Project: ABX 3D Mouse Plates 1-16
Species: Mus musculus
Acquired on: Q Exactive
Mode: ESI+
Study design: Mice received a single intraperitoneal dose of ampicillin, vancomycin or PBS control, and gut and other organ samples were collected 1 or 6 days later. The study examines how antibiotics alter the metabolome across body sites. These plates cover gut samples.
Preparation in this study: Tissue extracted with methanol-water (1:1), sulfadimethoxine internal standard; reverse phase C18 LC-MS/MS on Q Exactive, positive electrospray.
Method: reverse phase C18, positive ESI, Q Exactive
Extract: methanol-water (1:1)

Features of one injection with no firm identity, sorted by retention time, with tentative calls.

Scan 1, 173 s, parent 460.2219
460.2211,100[precursor]  314.1837,5[C16H25N3NaO2+]  233.1496,4  215.1401,3  201.1237,6[C9H17N2O3+]  183.1135,4[C9H15N2O2+]  143.1180,4[C7H15N2O+]  136.0761,11[C8H10NO+]  132.1021,4  129.1024,6[C6H13N2O+]  120.0811,19[C8H10N+]  110.0715,10[C5H8N3+]  86.0966,100[C5H12N+]  84.0810,13[C5H10N+]  84.0446,5[C4H6NO+]  74.0604,6[C3H8NO+]  72.0811,36[C4H10N+]  70.0654,34[C4H8N+]
Ion C25H31N3NaO4+, likely [M+Na]+ of C25H31N3O4; structure open. Confidence 0.74.
Chance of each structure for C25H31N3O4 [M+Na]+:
- 0.14 Dicoumaroyl Spermidine, O=C(C=Cc1ccc(O)cc1)NCCCCNCCCNC(=O)C=Cc1ccc(O)cc1
- 0.13 O=C1CC(c2ccc(O)cc2)NCCCN(C(=O)C=Cc2ccc(O)cc2)CCCCN1
- 0.08 Lunarine, O=C1CCC23C=CC(=O)NCCCCNCCCNC(=O)C=Cc4ccc(c2c4)OC3C1
- 0.65 something else

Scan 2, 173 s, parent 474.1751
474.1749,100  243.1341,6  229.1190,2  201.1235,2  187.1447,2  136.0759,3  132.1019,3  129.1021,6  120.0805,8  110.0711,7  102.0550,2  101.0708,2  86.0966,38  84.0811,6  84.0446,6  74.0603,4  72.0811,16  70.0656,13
Low-mass fragments fit 136.0759 C8H10NO+, 120.0805 C8H10N+, 110.0711 C5H8N3+, 102.0550 C4H8NO2+, 101.0708 C4H9N2O+, 86.0966 C5H12N+, 84.0811 C5H10N+, 84.0446 C4H6NO+, 74.0603 C3H8NO+, 72.0811 C4H10N+, 70.0656 C4H8N+.

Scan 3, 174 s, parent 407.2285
389.2188,7[C20H29N4O4+]  243.1342,5[C11H19N2O4+]  231.1131,6[C13H15N2O2+]  224.1393,12[C11H18N3O2+]  214.1552,15[C10H20N3O2+]  197.1290,21[C10H17N2O2+]  196.1443,40[C10H18N3O+]  169.1337,4[C9H17N2O+]  166.0866,43[C9H12NO2+]  129.1027,11[C6H13N2O+]  120.0810,58[C8H10N+]  110.0716,6[C5H8N3+]  101.0713,12[C4H9N2O+]  86.0966,100[C5H12N+]  84.0811,12[C5H10N+]  84.0446,14[C4H6NO+]  72.0811,17[C4H10N+]  70.0655,27[C4H8N+]
Tentatively Gln-Leu-Phe, CC(C)CC(NC(=O)C(N)CCC(N)=O)C(=O)NC(Cc1ccccc1)C(=O)O or a related isomer (C20H30N4O5, [M+H]+). Class: Polypeptides. Confidence 0.52.
Chance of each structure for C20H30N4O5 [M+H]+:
- 0.22 Gln-Leu-Phe, CC(C)CC(NC(=O)C(N)CCC(N)=O)C(=O)NC(Cc1ccccc1)C(=O)O
- 0.07 Gln-Ile-Phe, CCC(C)C(NC(=O)C(N)CCC(N)=O)C(=O)NC(Cc1ccccc1)C(=O)O
- 0.71 something else

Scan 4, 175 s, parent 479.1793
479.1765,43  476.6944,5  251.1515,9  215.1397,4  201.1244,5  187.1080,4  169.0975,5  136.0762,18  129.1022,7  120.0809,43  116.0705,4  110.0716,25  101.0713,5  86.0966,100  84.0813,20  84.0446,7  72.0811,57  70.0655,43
Low-mass fragments fit 136.0762 C8H10NO+, 120.0809 C8H10N+, 110.0716 C5H8N3+, 101.0713 C4H9N2O+, 86.0966 C5H12N+, 84.0813 C5H10N+, 84.0446 C4H6NO+, 72.0811 C4H10N+, 70.0655 C4H8N+.

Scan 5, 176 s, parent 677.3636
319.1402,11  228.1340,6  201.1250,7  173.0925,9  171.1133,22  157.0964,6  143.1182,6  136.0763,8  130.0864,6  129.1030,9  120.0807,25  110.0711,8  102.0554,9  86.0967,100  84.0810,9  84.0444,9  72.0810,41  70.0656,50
Low-mass fragments fit 173.0925 C7H13N2O3+, 171.1133 C8H15N2O2+, 143.1182 C7H15N2O+, 136.0763 C8H10NO+, 130.0864 C6H12NO2+, 129.1030 C6H13N2O+, 120.0807 C8H10N+, 110.0711 C5H8N3+, 102.0554 C4H8NO2+, 86.0967 C5H12N+, 84.0810 C5H10N+, 84.0444 C4H6NO+, 72.0810 C4H10N+, 70.0656 C4H8N+.

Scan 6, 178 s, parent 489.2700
263.1406,18[C14H19N2O3+]  243.1338,6[C11H19N2O4+]  227.1390,46[C11H19N2O3+]  201.1244,7[C9H17N2O3+]  199.1441,60[C10H19N2O2+]  136.0761,18[C8H10NO+]  130.0863,6[C6H12NO2+]  129.1024,8[C6H13N2O+]  120.0810,56[C8H10N+]  116.0709,40[C5H10NO2+]  110.0717,6[C5H8N3+]  98.0967,9[C6H12N+]  88.0759,6[C4H10NO+]  86.0966,100[C5H12N+]  84.0809,16[C5H10N+]  84.0445,8[C4H6NO+]  72.0811,35[C4H10N+]  70.0656,48[C4H8N+]
Tentative composition C25H37N4O6+. Another ion of the same compound would help confirm this. Confidence 0.80.

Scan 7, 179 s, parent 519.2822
270.1429,20  263.1395,52[C14H19N2O3+]  257.1497,15[C12H21N2O4+]  239.1394,44[C12H19N2O3+]  229.1547,26[C11H21N2O3+]  211.1444,67[C11H19N2O2+]  201.1239,32[C9H17N2O3+]  173.1288,75[C8H17N2O2+]  136.0758,5[C8H10NO+]  120.0810,98[C8H10N+]  116.0708,83[C5H10NO2+]  110.0714,12[C5H8N3+]  98.0603,6[C5H8NO+]  86.0966,100[C5H12N+]  84.0811,12[C5H10N+]  84.0445,6[C4H6NO+]  72.0810,25[C4H10N+]  70.0655,30[C4H8N+]
Ion C26H39N4O7+, likely [M+H]+ of C26H38N4O7; structure open. Class: Carboxylic acids and derivatives. This scan alone may not settle the call. Confidence 0.89.

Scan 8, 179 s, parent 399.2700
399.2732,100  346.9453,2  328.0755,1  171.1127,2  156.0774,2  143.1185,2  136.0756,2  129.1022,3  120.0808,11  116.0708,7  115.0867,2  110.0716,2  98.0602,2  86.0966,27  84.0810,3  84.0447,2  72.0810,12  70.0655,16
Low-mass fragments fit 143.1185 C7H15N2O+, 120.0808 C8H10N+, 116.0708 C5H10NO2+, 115.0867 C5H11N2O+, 110.0716 C5H8N3+, 98.0602 C5H8NO+, 86.0966 C5H12N+, 84.0810 C5H10N+, 84.0447 C4H6NO+, 72.0810 C4H10N+, 70.0655 C4H8N+.

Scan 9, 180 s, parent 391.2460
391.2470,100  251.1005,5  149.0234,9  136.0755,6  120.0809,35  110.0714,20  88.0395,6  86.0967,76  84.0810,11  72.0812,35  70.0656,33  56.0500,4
Candidate ion formulas, none certain: C19H31N6O3+, score 0.10. Low-mass fragments fit 120.0809 C8H10N+, 110.0714 C5H8N3+, 88.0395 C3H6NO2+, 86.0967 C5H12N+, 84.0810 C5H10N+, 72.0812 C4H10N+, 70.0656 C4H8N+, 56.0500 C3H6N+.

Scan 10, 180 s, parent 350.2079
219.1134,6[C12H15N2O2+]  203.1399,5[C9H19N2O3+]  191.1179,25[C11H15N2O+]  185.1289,14[C9H17N2O2+]  166.0862,6[C9H12NO2+]  158.1756,2  157.1339,53[C8H17N2O+]  132.1023,12[C6H14NO2+]  130.0651,7[C9H8N+]  120.0810,97[C8H10N+]  88.0399,3  86.0966,100[C5H12N+]  84.0810,13[C5H10N+]  73.9919,2  72.0812,11[C4H10N+]  70.0654,12[C4H8N+]
Tentatively Ala-Phe-Ile, CCC(C)C(NC(=O)C(Cc1ccccc1)NC(=O)C(C)N)C(=O)O or a related isomer (C18H27N3O4, [M+H]+). Confidence 0.51.
Chance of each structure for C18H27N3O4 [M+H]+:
- 0.16 Ala-Phe-Leu, CC(C)CC(NC(=O)C(Cc1ccccc1)NC(=O)C(C)N)C(=O)O
- 0.12 Ala-Phe-Ile, CCC(C)C(NC(=O)C(Cc1ccccc1)NC(=O)C(C)N)C(=O)O
- 0.72 something else

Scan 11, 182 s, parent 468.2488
468.2510,37[precursor]  322.2118,8[C17H28N3O3+]  315.0637,6  292.2023,29[C16H26N3O2+]  234.1127,29[C13H16NO3+]  204.1022,34[C12H14NO2+]  177.0547,60[C10H9O3+]  147.0443,33[C9H7O2+]  136.0760,23[C8H10NO+]  129.1029,10[C6H13N2O+]  120.0808,23[C8H10N+]  110.0718,12[C5H8N3+]  102.0555,6[C4H8NO2+]  86.0966,100[C5H12N+]  84.0814,18[C5H10N+]  84.0446,10[C4H6NO+]  72.0811,53[C4H10N+]  70.0655,44[C4H8N+]
Tentatively COc1cc(C=CC(=O)N(CCCCN)CCCNC(=O)C=Cc2ccc(O)cc2)ccc1O or a related isomer (C26H33N3O5, [M+H]+). Class: Cinnamic acids and derivatives. Confidence 0.52.
Chance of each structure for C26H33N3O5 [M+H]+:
- 0.08 COc1cc(C=CC(=O)N(CCCCN)CCCNC(=O)C=Cc2ccc(O)cc2)ccc1O
- 0.07 COc1cc(C=CC(=O)NCCCCNCCCNC(=O)C=Cc2ccc(O)cc2)ccc1O
- 0.06 COc1cc(C=CC(=O)NCCCN(CCCCN)C(=O)C=Cc2ccc(O)cc2)ccc1O
- 0.06 COc1cc(C=CC(=O)NCCCNCCCCNC(=O)C=Cc2ccc(O)cc2)ccc1O
- 0.73 something else

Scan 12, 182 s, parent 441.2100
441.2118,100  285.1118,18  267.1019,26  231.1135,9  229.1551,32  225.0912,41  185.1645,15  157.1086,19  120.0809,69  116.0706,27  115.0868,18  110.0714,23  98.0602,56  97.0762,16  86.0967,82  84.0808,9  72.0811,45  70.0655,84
Candidate ion formulas, none certain: C18H29N6O7+, score 0.12. Low-mass fragments fit 157.1086 C6H13N4O+, 120.0809 C8H10N+, 116.0706 C5H10NO2+, 115.0868 C5H11N2O+, 110.0714 C5H8N3+, 98.0602 C5H8NO+, 97.0762 C5H9N2+, 86.0967 C5H12N+, 84.0808 C5H10N+, 72.0811 C4H10N+, 70.0655 C4H8N+.

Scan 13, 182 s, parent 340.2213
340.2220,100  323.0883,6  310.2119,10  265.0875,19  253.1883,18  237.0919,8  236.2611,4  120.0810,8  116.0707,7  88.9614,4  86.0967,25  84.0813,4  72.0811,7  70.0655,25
Losses from the precursor: CH2O to 310.2119. Low-mass fragments fit 120.0810 C8H10N+, 116.0707 C5H10NO2+, 86.0967 C5H12N+, 84.0813 C5H10N+, 72.0811 C4H10N+, 70.0655 C4H8N+.

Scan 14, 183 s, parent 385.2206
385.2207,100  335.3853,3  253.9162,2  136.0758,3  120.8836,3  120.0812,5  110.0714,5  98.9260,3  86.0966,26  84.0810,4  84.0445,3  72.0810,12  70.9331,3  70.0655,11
Low-mass fragments fit 120.0812 C8H10N+, 110.0714 C5H8N3+, 86.0966 C5H12N+, 84.0810 C5H10N+, 84.0445 C4H6NO+, 72.0810 C4H10N+, 70.0655 C4H8N+.

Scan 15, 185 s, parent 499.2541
499.2539,95[precursor]  455.2252,33[C22H32N4NaO5+]  402.2008,22[C19H29N3NaO5+]  358.1742,35[C17H25N3NaO4+]  234.1124,6[C13H16NO3+]  211.1059,8[C8H16N2NaO3+]  188.0683,11[C9H11NNaO2+]  177.0548,9[C10H9O3+]  136.0755,11[C8H10NO+]  129.1023,10[C6H13N2O+]  120.0813,42[C8H10N+]  112.8630,6  110.0714,19[C5H8N3+]  86.0966,100[C5H12N+]  84.0809,19[C5H10N+]  84.0446,18[C4H6NO+]  72.0811,39[C4H10N+]  70.0655,50[C4H8N+]
Ion C24H36N4NaO6+, likely [M+Na]+ of C24H36N4O6; structure open. This scan alone may not settle the call. Confidence 0.85.
Chance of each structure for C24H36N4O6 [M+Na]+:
- 0.08 CCC(C)C(N)C(=O)NC(C(=O)NC(Cc1ccccc1)C(=O)N1CCCC1C(=O)O)C(C)O (in silico)
- 0.03 CCC(C)C(NC(=O)C(N)C(C)O)C(=O)NC(Cc1ccccc1)C(=O)N1CCCC1C(=O)O (in silico)
- 0.89 something else

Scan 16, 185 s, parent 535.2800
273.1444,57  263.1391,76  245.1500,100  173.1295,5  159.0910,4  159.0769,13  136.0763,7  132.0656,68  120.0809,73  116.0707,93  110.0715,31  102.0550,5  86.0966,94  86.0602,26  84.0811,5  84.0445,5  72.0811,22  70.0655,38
Candidate ion formulas, none certain: C31H39N2O6+, score 0.45. Low-mass fragments fit 159.0769 C6H11N2O3+, 136.0763 C8H10NO+, 132.0656 C5H10NO3+, 120.0809 C8H10N+, 116.0707 C5H10NO2+, 110.0715 C5H8N3+, 86.0966 C5H12N+, 86.0602 C4H8NO+, 84.0811 C5H10N+, 72.0811 C4H10N+, 70.0655 C4H8N+.

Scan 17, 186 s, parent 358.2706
245.1861,9[C12H25N2O3+]  227.1762,11[C12H23N2O2+]  199.1807,38[C11H23N2O+]  120.0811,3  86.0966,100[C5H12N+]  84.0809,2  72.0811,4[C4H10N+]  70.0655,7[C4H8N+]
Ion C18H36N3O4+, likely [M+H]+ of C18H35N3O4; structure open. Confidence 0.99.
Chance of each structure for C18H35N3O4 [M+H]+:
- 0.15 Leu-leu-leu, CC(C)CC(N)C(=O)NC(CC(C)C)C(=O)NC(CC(C)C)C(=O)O
- 0.04 Ile-Ile-Ile, CCC(C)C(N)C(=O)NC(C(=O)NC(C(=O)O)C(C)CC)C(C)CC
- 0.81 something else

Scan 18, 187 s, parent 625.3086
363.1775,12[C15H27N2O8+]  335.1808,37  263.1395,36[C14H19N2O3+]  222.0978,100[C8H16NO6+]  204.0870,11[C8H14NO5+]  187.0723,11[C7H11N2O4+]  185.1287,7[C9H17N2O2+]  136.0756,9[C8H10NO+]  130.0495,6[C5H8NO3+]  129.1024,7[C6H13N2O+]  120.0809,49[C8H10N+]  116.0708,55[C5H10NO2+]  110.0712,21[C5H8N3+]  86.0966,87[C5H12N+]  84.0443,8[C4H6NO+]  74.0604,7[C3H8NO+]  72.0813,50[C4H10N+]  70.0655,57[C4H8N+]
Tentative composition C29H45N4O11+. Confidence 0.68.

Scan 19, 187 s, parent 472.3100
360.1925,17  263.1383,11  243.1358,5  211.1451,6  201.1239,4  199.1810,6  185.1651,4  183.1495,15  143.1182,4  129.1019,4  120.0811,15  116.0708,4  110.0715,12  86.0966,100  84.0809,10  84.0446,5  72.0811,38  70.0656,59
Low-mass fragments fit 120.0811 C8H10N+, 110.0715 C5H8N3+, 86.0966 C5H12N+, 84.0809 C5H10N+, 84.0446 C4H6NO+, 72.0811 C4H10N+, 70.0656 C4H8N+.

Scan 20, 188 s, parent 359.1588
359.1581,65[precursor]  277.9422,2  227.1765,11  206.0425,4  204.0640,32[C9H11NNaO3+]  200.1846,5  199.1808,34  151.0392,3  132.1032,4  120.0806,5[C8H10N+]  110.0714,3  87.1001,4  86.0966,100[C5H12N+]  84.0811,4[C5H10N+]  72.0812,5[C4H10N+]  70.0657,14[C4H8N+]  69.0704,2
Ion C17H24N2NaO5+, likely [M+Na]+ of C17H24N2O5; structure open. Confidence 0.77.

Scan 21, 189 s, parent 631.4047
417.7917,6  270.1458,7[C12H20N3O4+]  213.1604,18[C11H21N2O2+]  193.0968,9[C10H13N2O2+]  185.1656,25[C10H21N2O+]  182.0813,10[C9H12NO3+]  171.1486,7  159.1131,8[C7H15N2O2+]  136.0762,33[C8H10NO+]  129.1026,19[C6H13N2O+]  120.0808,26[C8H10N+]  116.0708,7[C5H10NO2+]  86.0966,93[C5H12N+]  84.0809,8[C5H10N+]  84.0446,8[C4H6NO+]  74.0603,6[C3H8NO+]  72.0811,100[C4H10N+]  70.0655,46[C4H8N+]
Ion C29H55N6O9+, likely [M+H]+ of C29H54N6O9; structure open. Confidence 0.76.

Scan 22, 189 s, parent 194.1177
194.1178,100[precursor]  188.9253,8  170.9142,2  149.0594,1  135.0442,69[C8H7O2+]  107.0494,3  58.0657,20[C3H8N+]
[M]+ of C11H16NO2; best candidate, uncertain: (4-carboxyphenyl)methyl-trimethylazanium, C[N+](C)(C)Cc1ccc(C(=O)O)cc1. Confidence 0.57.
Chance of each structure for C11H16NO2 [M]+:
- 0.57 (4-carboxyphenyl)methyl-trimethylazanium, C[N+](C)(C)Cc1ccc(C(=O)O)cc1
- 0.06 (3-carboxyphenyl)methyl-trimethylazanium, C[N+](C)(C)Cc1cccc(C(=O)O)c1
- 0.37 something else

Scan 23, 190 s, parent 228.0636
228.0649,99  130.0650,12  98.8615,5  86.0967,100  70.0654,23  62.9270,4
Candidate ion formulas, none certain: C6H15NO6P+, score 0.12. Low-mass fragments fit 130.0650 C9H8N+, 86.0967 C5H12N+, 70.0654 C4H8N+.

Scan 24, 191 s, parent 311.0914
311.0916,88[precursor]  269.0794,3  265.0873,13[C17H13O3+]  249.0909,4  248.0790,3  247.0757,100[C17H11O2+]  230.0601,3  229.0531,3  228.0482,24  223.0762,2  211.0754,9[C14H11O2+]  150.8442,2  107.0494,8[C7H7O+]  72.0812,2  70.0656,4  69.0785,2
Ion C18H15O5+, likely [M+H]+ of C18H14O5; structure open. Confidence 0.86.

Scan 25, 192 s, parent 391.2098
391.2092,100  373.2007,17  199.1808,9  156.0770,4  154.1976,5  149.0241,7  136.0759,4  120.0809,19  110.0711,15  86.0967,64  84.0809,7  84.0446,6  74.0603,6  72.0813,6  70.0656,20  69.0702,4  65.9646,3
Candidate ion formulas, none certain: C18H27N6O4+, score 0.16. Losses from the precursor: H2O to 373.2007. Low-mass fragments fit 156.0770 C6H10N3O2+, 136.0759 C8H10NO+, 120.0809 C8H10N+, 110.0711 C5H8N3+, 86.0967 C5H12N+, 84.0809 C5H10N+, 84.0446 C4H6NO+, 74.0603 C3H8NO+, 72.0813 C4H10N+, 70.0656 C4H8N+, 69.0702 C5H9+.
